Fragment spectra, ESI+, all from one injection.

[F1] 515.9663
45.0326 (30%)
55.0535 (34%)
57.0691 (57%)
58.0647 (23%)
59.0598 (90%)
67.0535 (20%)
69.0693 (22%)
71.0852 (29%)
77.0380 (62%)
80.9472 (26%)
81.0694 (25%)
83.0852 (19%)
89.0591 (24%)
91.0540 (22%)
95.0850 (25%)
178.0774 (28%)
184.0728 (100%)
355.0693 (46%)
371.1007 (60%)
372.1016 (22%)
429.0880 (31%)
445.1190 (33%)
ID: Fragments with one fitting formula: 91.0540 C7H7+, 83.0852 C6H11+, 71.0852 C5H11+, 58.0647 C3H8N+. No confident formula. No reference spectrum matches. Retention time: 19.6 min.

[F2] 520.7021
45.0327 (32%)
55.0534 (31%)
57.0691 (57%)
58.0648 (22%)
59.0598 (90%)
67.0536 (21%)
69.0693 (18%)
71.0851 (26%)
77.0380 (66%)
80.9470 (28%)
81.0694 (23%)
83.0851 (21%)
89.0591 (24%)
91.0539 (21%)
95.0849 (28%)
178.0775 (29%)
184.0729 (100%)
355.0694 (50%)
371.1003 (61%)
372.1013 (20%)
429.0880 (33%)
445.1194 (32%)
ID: Fragments with one fitting formula: 91.0539 C7H7+, 58.0648 C3H8N+. No confident formula. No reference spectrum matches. Retention time: 19.6 min.

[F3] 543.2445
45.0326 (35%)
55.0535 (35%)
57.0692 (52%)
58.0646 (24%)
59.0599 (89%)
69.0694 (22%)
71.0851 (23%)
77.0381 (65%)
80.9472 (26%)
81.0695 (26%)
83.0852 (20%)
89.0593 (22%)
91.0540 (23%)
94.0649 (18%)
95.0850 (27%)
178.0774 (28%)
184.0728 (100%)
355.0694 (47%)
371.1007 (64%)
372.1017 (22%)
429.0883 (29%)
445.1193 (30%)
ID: Fragments with one fitting formula: 94.0649 C6H8N+, 91.0540 C7H7+, 83.0852 C6H11+, 81.0695 C6H9+, 71.0851 C5H11+. No confident formula. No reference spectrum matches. Retention time: 19.6 min.

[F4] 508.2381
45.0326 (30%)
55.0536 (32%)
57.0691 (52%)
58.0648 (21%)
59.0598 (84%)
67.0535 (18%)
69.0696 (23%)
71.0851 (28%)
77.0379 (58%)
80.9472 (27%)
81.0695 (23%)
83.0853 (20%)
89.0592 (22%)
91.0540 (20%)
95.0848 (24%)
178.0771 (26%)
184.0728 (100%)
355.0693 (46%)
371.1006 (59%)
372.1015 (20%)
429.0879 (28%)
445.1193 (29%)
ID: Fragments with one fitting formula: 91.0540 C7H7+, 83.0853 C6H11+, 81.0695 C6H9+, 71.0851 C5H11+, 69.0696 C5H9+, 58.0648 C3H8N+. No confident formula. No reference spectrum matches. Retention time: 19.6 min.

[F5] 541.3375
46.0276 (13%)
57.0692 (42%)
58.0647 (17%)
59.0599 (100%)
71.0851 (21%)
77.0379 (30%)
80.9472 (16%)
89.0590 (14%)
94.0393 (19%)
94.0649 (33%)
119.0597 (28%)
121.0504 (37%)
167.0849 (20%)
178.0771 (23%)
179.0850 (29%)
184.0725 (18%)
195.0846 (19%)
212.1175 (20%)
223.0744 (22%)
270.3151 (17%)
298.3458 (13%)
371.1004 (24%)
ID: Fragments with one fitting formula: 94.0649 C6H8N+, 71.0851 C5H11+, 58.0647 C3H8N+. No confident formula. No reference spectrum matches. Retention time: 19.7 min.

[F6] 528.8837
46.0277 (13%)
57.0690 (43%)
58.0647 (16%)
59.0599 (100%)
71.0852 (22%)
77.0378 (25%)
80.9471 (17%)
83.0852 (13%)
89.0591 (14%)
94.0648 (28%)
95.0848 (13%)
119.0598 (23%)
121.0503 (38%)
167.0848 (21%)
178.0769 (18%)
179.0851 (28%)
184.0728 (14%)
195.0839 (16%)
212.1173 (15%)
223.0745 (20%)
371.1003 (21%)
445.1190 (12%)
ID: Fragments with one fitting formula: 94.0648 C6H8N+, 83.0852 C6H11+, 71.0852 C5H11+, 58.0647 C3H8N+. No confident formula. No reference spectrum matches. Retention time: 19.6 min.

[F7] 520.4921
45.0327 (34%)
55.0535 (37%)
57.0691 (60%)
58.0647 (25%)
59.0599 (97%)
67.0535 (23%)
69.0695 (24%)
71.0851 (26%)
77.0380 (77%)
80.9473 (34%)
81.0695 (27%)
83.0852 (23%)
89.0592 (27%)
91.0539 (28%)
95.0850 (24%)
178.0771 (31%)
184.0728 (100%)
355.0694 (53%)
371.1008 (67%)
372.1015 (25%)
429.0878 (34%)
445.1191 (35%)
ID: Fragments with one fitting formula: 91.0539 C7H7+, 83.0852 C6H11+, 81.0695 C6H9+, 58.0647 C3H8N+. No confident formula. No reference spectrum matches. Retention time: 19.7 min.

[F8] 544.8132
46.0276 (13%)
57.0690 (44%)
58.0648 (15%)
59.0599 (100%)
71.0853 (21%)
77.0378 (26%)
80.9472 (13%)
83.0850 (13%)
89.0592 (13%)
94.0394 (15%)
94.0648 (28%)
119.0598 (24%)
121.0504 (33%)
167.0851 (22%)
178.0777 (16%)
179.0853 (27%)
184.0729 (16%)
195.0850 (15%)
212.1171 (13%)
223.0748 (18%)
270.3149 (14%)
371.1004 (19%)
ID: Fragments with one fitting formula: 94.0648 C6H8N+, 71.0853 C5H11+, 58.0648 C3H8N+. No confident formula. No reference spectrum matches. Retention time: 19.6 min.

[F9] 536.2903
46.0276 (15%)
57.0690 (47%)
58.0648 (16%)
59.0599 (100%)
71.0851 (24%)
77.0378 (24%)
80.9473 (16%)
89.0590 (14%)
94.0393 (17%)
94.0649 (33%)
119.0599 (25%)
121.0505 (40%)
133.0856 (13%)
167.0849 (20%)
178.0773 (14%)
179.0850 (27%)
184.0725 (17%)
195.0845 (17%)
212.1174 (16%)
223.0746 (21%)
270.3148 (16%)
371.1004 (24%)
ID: Fragments with one fitting formula: 94.0649 C6H8N+, 71.0851 C5H11+, 58.0648 C3H8N+. No confident formula. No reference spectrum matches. Retention time: 19.7 min.

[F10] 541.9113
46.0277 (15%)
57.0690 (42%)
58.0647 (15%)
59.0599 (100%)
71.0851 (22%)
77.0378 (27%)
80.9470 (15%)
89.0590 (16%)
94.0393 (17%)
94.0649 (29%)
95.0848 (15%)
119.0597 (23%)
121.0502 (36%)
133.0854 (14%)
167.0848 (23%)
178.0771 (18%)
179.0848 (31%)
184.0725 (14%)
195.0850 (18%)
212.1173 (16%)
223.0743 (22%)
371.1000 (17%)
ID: Fragments with one fitting formula: 94.0649 C6H8N+, 71.0851 C5H11+, 58.0647 C3H8N+. No confident formula. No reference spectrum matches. Retention time: 19.6 min.

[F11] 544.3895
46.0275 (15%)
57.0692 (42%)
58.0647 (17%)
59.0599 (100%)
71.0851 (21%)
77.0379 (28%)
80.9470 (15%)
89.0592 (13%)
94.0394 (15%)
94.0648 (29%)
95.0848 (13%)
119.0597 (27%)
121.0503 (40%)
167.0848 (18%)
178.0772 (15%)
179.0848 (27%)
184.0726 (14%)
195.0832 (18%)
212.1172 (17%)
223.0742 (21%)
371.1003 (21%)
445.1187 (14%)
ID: Fragments with one fitting formula: 94.0648 C6H8N+, 58.0647 C3H8N+. No confident formula. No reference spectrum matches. Retention time: 19.7 min.

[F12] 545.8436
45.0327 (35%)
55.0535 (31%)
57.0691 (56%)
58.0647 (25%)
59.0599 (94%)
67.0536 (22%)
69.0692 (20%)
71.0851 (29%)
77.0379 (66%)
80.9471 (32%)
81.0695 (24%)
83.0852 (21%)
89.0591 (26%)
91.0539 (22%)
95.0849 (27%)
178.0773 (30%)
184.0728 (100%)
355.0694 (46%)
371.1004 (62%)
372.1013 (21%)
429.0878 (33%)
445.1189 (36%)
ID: Fragments with one fitting formula: 91.0539 C7H7+, 83.0852 C6H11+, 81.0695 C6H9+, 58.0647 C3H8N+. No confident formula. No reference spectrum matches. Retention time: 19.7 min.

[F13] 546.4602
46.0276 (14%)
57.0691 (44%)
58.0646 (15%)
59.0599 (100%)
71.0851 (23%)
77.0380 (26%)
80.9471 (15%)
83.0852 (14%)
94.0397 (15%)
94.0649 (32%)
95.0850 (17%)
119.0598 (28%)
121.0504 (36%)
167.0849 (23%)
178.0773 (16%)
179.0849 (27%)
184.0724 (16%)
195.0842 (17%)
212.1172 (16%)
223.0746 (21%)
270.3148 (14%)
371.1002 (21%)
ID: Fragments with one fitting formula: 94.0649 C6H8N+, 94.0397 C4H4N3+, 83.0852 C6H11+, 71.0851 C5H11+. No confident formula. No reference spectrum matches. Retention time: 19.6 min.

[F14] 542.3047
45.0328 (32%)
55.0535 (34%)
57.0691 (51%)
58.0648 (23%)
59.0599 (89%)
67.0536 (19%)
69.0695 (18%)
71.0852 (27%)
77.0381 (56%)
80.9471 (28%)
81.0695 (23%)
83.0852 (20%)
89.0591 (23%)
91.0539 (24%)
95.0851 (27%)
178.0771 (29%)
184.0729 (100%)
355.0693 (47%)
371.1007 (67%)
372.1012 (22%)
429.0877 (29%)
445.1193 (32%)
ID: Fragments with one fitting formula: 91.0539 C7H7+, 83.0852 C6H11+, 81.0695 C6H9+, 71.0852 C5H11+, 58.0648 C3H8N+. No confident formula. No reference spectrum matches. Retention time: 19.7 min.

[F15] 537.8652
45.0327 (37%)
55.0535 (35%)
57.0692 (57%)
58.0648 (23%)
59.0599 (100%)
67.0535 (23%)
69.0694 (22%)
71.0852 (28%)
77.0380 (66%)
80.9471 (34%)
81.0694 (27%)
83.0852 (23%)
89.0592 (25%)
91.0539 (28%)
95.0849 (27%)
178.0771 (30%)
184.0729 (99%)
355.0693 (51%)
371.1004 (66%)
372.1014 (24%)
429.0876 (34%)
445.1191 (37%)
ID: Fragments with one fitting formula: 91.0539 C7H7+, 83.0852 C6H11+, 71.0852 C5H11+, 58.0648 C3H8N+. No confident formula. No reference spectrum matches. Retention time: 19.7 min.

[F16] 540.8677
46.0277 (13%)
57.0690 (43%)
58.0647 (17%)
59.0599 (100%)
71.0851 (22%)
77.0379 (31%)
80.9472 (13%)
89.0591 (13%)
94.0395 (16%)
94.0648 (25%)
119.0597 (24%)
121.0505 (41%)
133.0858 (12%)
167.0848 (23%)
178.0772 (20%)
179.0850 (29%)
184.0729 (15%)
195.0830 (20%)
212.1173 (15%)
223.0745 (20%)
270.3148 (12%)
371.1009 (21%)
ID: Fragments with one fitting formula: 94.0648 C6H8N+, 71.0851 C5H11+, 58.0647 C3H8N+. No confident formula. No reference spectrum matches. Retention time: 19.6 min.

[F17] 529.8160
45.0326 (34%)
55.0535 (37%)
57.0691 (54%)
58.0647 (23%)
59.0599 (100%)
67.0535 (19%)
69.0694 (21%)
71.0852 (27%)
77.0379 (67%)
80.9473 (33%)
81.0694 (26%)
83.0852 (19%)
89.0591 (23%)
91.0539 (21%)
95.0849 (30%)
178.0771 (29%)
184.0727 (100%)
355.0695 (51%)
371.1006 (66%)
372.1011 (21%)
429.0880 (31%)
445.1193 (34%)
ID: Fragments with one fitting formula: 91.0539 C7H7+, 83.0852 C6H11+, 71.0852 C5H11+, 58.0647 C3H8N+. No confident formula. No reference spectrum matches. Retention time: 19.6 min.

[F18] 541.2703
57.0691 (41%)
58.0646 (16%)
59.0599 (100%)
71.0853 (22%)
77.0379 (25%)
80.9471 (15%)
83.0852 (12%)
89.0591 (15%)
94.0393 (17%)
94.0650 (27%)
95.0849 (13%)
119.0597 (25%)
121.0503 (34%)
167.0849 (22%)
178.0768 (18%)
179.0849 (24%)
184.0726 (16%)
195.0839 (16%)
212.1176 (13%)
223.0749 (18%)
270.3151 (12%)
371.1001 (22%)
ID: Fragments with one fitting formula: 94.0650 C6H8N+, 83.0852 C6H11+, 71.0853 C5H11+. No confident formula. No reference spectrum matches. Retention time: 19.6 min.

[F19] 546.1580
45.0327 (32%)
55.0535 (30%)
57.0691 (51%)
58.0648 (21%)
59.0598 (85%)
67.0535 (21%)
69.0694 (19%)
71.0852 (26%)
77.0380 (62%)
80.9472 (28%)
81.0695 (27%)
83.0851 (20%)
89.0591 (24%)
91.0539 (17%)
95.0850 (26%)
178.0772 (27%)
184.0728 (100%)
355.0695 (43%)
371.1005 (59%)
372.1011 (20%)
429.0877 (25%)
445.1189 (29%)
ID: Fragments with one fitting formula: 91.0539 C7H7+, 81.0695 C6H9+, 71.0852 C5H11+, 58.0648 C3H8N+. No confident formula. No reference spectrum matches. Retention time: 19.6 min.

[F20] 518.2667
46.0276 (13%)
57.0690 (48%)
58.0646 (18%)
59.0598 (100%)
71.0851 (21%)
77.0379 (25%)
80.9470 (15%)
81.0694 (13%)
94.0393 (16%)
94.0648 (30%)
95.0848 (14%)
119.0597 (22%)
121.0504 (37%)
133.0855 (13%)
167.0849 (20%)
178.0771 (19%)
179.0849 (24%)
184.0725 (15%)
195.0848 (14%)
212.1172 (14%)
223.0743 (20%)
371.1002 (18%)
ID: Fragments with one fitting formula: 94.0648 C6H8N+. No confident formula. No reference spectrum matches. Retention time: 19.6 min.

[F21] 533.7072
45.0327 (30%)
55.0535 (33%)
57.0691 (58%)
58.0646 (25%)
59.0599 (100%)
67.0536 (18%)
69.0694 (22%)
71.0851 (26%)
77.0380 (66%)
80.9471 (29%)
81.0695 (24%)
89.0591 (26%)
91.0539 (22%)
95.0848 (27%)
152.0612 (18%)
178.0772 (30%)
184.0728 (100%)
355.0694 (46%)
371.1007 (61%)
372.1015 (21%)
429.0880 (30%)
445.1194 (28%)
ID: Fragments with one fitting formula: 91.0539 C7H7+, 71.0851 C5H11+. No confident formula. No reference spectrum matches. Retention time: 19.6 min.

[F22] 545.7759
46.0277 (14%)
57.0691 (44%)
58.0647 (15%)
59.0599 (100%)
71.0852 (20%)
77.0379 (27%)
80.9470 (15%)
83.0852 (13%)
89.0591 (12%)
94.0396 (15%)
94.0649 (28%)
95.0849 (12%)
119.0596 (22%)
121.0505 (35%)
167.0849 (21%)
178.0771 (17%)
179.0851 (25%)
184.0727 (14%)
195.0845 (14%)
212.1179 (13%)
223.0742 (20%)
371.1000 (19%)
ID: Fragments with one fitting formula: 94.0649 C6H8N+, 83.0852 C6H11+, 71.0852 C5H11+, 58.0647 C3H8N+. No confident formula. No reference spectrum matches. Retention time: 19.6 min.

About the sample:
Source given for the study: Water
Study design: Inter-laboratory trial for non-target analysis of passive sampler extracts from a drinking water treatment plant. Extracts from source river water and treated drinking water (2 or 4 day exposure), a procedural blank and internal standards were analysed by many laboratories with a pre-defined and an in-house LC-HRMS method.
Material: river water passive sampler extract
Method: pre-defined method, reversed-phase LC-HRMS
